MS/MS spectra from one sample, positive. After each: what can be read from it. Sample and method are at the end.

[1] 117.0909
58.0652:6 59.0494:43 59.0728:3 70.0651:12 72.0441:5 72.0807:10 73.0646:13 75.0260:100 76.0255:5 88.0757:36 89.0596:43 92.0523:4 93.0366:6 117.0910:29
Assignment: Precursor loses C2H4 to 89.0596. Low-mass fragments fit 89.0596 C4H9O2+, 88.0757 C4H10NO+, 72.0807 C4H10N+, 70.0651 C4H8N+, 59.0494 C3H7O+, 58.0652 C3H8N+. Commonly read as 89.0596 (polyethylene glycol unit), though other structures fit. No confident formula. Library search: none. tR 9.2 min.

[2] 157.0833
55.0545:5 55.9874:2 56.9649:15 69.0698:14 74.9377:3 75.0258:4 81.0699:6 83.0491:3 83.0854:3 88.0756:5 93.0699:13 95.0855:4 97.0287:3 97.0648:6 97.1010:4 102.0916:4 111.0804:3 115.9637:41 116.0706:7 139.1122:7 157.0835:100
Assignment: Tentative composition C6H14NaO3+. This scan alone may not settle the call. tR 9.2 min.

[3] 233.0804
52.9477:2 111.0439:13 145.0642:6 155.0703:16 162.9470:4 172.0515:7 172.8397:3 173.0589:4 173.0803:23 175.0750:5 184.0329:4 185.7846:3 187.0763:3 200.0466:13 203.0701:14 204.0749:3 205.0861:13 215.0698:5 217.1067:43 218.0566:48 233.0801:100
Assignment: Ion formula C13H13O4+; adduct and structure open. This scan alone may not settle the call. tR 9.2 min.
Peak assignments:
233.0801 C13H13O4+ (precursor)
215.0698 C13H11O3+ (H2O lost)
205.0861 C12H13O3+ (CO lost)
203.0701 C12H11O3+ (CH2O lost)
187.0763 C12H11O2+ (CH2O2 lost)
175.0750 C11H11O2+ (C2H2O2 lost)
173.0589 C11H9O2+ (C2H4O2 lost)
145.0642 C10H9O+ (C3H4O3 lost)
111.0439 C6H7O2+

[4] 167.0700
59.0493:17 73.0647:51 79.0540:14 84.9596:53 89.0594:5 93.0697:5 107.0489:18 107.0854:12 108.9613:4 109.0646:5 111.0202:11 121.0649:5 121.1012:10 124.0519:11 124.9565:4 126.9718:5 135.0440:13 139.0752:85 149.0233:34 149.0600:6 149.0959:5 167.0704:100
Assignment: C9H11O3+; most likely C9H10O3 as [M+H]+. No structure assigned. tR 9.3 min.
Peak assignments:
167.0704 C9H11O3+ (precursor)
149.0600 C9H9O2+ (H2O lost)
139.0752 C8H11O2+ (CO lost)
135.0440 C8H7O2+ (CH4O lost)
121.0649 C8H9O+ (CH2O2 lost)
109.0646 C7H9O+ (C2H2O2 lost)
107.0489 C7H7O+ (C2H4O2 lost)
93.0697 C7H9+ (C2H2O3 lost)
79.0540 C6H7+ (C3H4O3 lost)
59.0493 C3H7O+
Possible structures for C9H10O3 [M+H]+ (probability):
COC(C(=O)O)c1ccccc1, p=0.08
Mandelic Acid, Methyl Ester, COC(=O)C(O)c1ccccc1, p=0.06
not listed, p=0.86

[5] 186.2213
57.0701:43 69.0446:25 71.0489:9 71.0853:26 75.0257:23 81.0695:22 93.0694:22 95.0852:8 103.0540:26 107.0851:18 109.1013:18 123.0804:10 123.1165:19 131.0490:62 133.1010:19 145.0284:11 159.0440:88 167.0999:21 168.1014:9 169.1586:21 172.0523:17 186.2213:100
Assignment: Tentative composition C12H28N+. Some main peaks are unassigned, so the spectrum may be mixed. tR 9.3 min.

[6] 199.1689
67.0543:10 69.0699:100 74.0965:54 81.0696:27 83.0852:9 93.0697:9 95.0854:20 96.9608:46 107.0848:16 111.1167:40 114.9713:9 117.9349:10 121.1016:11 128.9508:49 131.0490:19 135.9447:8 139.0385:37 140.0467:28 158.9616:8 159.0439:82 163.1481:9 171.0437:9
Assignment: Ion formula C12H23O2+; adduct and structure open. tR 9.3 min.

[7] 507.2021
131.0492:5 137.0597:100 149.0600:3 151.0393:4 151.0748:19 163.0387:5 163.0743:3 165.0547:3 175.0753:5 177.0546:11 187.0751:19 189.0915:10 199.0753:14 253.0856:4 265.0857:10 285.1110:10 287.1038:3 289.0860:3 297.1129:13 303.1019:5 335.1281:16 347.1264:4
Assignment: Ranked ion formulas (unconfirmed): C29H31O8+ (100% of fragment height). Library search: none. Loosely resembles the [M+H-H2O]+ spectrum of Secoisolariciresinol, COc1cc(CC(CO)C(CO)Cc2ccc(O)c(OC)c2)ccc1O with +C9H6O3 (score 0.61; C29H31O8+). tR 9.3 min.

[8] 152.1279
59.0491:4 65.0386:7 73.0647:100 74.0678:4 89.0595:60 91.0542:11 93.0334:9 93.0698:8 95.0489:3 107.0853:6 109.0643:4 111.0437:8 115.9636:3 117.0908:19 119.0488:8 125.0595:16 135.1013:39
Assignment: [M+NH4]+ of C6H14O3; best candidate, uncertain: 2-(2-Ethoxyethoxy)ethanol, CCOCCOCCO. tR 9.3 min.
Peak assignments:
135.1013 C6H15O3+ (NH3 lost)
117.0908 C6H13O2+ (H2O + NH3 lost)
89.0595 C4H9O2+ (C2H9NO lost)
73.0647 C4H9O+ (C2H9NO2 lost)
65.0386 C5H5+ (CH13NO3 lost)
Possible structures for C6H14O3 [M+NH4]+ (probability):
2-(2-Ethoxyethoxy)ethanol, CCOCCOCCO, p=0.50
not listed, p=0.50

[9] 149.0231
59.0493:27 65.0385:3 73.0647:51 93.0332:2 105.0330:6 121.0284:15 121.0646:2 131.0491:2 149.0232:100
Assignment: Tentative composition C8H5O3+. This scan alone may not settle the call. tR 9.4 min.

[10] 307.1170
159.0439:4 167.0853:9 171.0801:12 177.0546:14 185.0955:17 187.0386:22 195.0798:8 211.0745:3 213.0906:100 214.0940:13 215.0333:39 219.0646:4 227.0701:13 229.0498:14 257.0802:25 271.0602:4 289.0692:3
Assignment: C16H19O6+; most likely C16H18O6 as [M+H]+. No structure assigned. tR 9.4 min.
Peak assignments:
257.0802 C15H13O4+ (CH6O2 lost)
229.0498 C13H9O4+ (C3H10O2 lost)
227.0701 C14H11O3+ (C2H8O3 lost)
213.0906 C14H13O2+ (C2H6O4 lost)
195.0798 C14H11O+
187.0386 C11H7O3+
185.0955 C13H13O+
177.0546 C10H9O3+
171.0801 C12H11O+
167.0853 C13H11+

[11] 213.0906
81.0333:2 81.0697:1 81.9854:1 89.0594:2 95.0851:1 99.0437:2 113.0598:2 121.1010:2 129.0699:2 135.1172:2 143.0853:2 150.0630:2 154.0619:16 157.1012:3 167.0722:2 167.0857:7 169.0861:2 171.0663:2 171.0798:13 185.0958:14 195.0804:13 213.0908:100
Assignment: Ion formula C14H13O2+; adduct and structure open. tR 9.4 min.
Peak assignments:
213.0908 C14H13O2+ (precursor)
195.0804 C14H11O+ (H2O lost)
185.0958 C13H13O+ (CO lost)
171.0798 C12H11O+ (C2H2O lost)
167.0857 C13H11+ (CH2O2 lost)
157.1012 C12H13+ (C2O2 lost)
143.0853 C11H11+ (C3H2O2 lost)
129.0699 C10H9+ (C4H4O2 lost)
113.0598 C6H9O2+
99.0437 C5H7O2+
81.0697 C6H9+
81.0333 C5H5O+
Possible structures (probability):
O=C1CCC2=C1CC1=C2CC2=C1CCC2=O as [M+H]+, p=0.06
O=C1CCC2=C1C1=C(C2)CC2=C1C(=O)CC2 as [M+H]+, p=0.04
O=C1CCC2=C1C=CC1=C(C=C2)C(=O)CC1 as [M+H]+, p=0.04
8-hydroxy-3-(4-oxopentyl)-3,4-dihydroisochromen-1-one, CC(=O)CCCC1Cc2cccc(O)c2C(=O)O1 as [M+H-2H2O]+, p=0.04
not listed, p=0.82

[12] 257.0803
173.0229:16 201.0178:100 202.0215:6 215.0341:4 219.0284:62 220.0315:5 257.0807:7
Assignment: C15H13O4+; most likely C15H12O4 as [M+H]+. No structure assigned. tR 9.4 min.

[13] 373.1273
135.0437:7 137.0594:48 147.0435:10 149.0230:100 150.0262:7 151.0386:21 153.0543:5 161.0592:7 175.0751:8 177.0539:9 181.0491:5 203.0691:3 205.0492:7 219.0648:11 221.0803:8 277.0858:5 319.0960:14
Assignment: C20H21O7+; most likely C20H20O7 as [M+H]+. No structure assigned. tR 9.4 min.
Peak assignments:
319.0960 C20H15O4+ (3 H2O lost)
277.0858 C18H13O3+ (C2H8O4 lost)
221.0803 C12H13O4+
219.0648 C12H11O4+
205.0492 C11H9O4+
181.0491 C9H9O4+
177.0539 C10H9O3+
175.0751 C11H11O2+
161.0592 C10H9O2+
153.0543 C8H9O3+
151.0386 C8H7O3+
149.0230 C8H5O3+
147.0435 C9H7O2+
137.0594 C8H9O2+
135.0437 C8H7O2+

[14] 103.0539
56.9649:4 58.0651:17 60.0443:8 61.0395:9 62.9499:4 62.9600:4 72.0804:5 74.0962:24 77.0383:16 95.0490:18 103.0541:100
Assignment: Tentative composition C8H7+. This ion alone may not settle the call. tR 9.5 min.

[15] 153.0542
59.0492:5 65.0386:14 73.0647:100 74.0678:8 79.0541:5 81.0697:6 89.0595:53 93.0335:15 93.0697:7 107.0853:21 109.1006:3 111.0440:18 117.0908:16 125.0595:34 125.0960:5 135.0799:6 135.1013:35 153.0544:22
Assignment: Ion formula C8H9O3+; adduct and structure open. tR 9.5 min.

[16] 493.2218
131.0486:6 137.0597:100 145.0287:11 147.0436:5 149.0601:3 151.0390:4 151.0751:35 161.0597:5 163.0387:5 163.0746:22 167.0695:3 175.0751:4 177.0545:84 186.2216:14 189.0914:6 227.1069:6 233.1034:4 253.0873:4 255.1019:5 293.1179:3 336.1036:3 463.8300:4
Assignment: Tentative composition C29H33O7+. This ion alone may not settle the call. tR 9.5 min.
Peak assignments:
255.1019 C16H15O3+
233.1034 C10H17O6+
227.1069 C15H15O2+
189.0914 C12H13O2+
177.0545 C10H9O3+
163.0746 C10H11O2+
163.0387 C9H7O3+
161.0597 C10H9O2+
151.0751 C9H11O2+
151.0390 C8H7O3+
147.0436 C9H7O2+
145.0287 C9H5O2+
137.0597 C8H9O2+
131.0486 C9H7O+

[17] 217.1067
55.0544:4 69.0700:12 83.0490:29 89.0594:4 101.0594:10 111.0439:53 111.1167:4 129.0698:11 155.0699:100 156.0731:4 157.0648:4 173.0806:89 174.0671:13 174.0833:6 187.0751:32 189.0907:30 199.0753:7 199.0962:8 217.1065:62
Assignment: [M+H]+ of C10H16O5; best candidate, uncertain: Lactone G (AA-DEG), O=C1CCCCC(=O)OCCOCCO1. tR 9.5 min.
Peak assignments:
217.1065 C10H17O5+ (precursor)
199.0962 C10H15O4+ (H2O lost)
173.0806 C8H13O4+ (C2H4O lost)
155.0699 C8H11O3+ (C2H6O2 lost)
111.0439 C6H7O2+
101.0594 C5H9O2+
89.0594 C4H9O2+
83.0490 C5H7O+
69.0700 C5H9+
Possible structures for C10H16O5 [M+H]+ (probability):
Lactone G (AA-DEG), O=C1CCCCC(=O)OCCOCCO1, p=0.60
not listed, p=0.40

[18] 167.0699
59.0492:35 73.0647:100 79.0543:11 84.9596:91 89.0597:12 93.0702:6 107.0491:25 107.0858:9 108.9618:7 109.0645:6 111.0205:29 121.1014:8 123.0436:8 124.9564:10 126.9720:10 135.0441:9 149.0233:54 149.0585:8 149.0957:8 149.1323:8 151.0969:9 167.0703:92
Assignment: C9H11O3+; most likely C9H10O3 as [M+H]+. No structure assigned. tR 9.5 min.

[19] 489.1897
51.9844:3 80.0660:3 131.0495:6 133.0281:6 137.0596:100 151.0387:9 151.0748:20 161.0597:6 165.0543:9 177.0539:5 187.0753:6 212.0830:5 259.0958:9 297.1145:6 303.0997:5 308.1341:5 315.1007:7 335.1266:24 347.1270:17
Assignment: Tentative composition C29H29O7+. This scan alone may not settle the call. tR 9.5 min.
Peak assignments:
347.1270 C22H19O4+
335.1266 C21H19O4+
315.1007 C21H15O3+
303.0997 C20H15O3+
259.0958 C15H15O4+
187.0753 C12H11O2+
177.0539 C10H9O3+
165.0543 C9H9O3+
161.0597 C10H9O2+
151.0748 C9H11O2+
151.0387 C8H7O3+
137.0596 C8H9O2+
133.0281 C8H5O2+
131.0495 C9H7O+

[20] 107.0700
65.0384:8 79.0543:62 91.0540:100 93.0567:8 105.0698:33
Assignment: Ion formula C4H11O3+; adduct and structure open. This scan alone may not settle the call. Some main peaks are unassigned, so the spectrum may be mixed. tR 9.5 min.

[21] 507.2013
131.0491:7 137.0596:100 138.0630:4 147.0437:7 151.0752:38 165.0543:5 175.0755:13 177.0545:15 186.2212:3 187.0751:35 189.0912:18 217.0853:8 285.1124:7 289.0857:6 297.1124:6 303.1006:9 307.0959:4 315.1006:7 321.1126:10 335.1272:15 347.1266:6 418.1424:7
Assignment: C29H31O8+; most likely C29H30O8 as [M+H]+. No structure assigned. This scan alone may not settle the call. tR 9.5 min.
Peak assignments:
347.1266 C22H19O4+
335.1272 C21H19O4+
321.1126 C20H17O4+
315.1006 C21H15O3+
307.0959 C19H15O4+
303.1006 C20H15O3+
297.1124 C18H17O4+
289.0857 C19H13O3+
285.1124 C17H17O4+
217.0853 C13H13O3+
189.0912 C12H13O2+
187.0751 C12H11O2+
177.0545 C10H9O3+
175.0755 C11H11O2+
165.0543 C9H9O3+
151.0752 C9H11O2+
147.0437 C9H7O2+
137.0596 C8H9O2+
131.0491 C9H7O+

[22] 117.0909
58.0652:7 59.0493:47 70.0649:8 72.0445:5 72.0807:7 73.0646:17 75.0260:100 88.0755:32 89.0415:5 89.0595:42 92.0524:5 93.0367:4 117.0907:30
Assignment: Tentative composition C6H13O2+. Possibly formed in the source. tR 9.5 min.

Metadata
Listed for the study as a whole: Bacteria, Fungi
Mass spectrometer: Q Exactive Plus
Extract: 50% methanol soak
Method: reverse phase LC-MS/MS, Q Exactive Plus
Material: wood shavings extract
Project: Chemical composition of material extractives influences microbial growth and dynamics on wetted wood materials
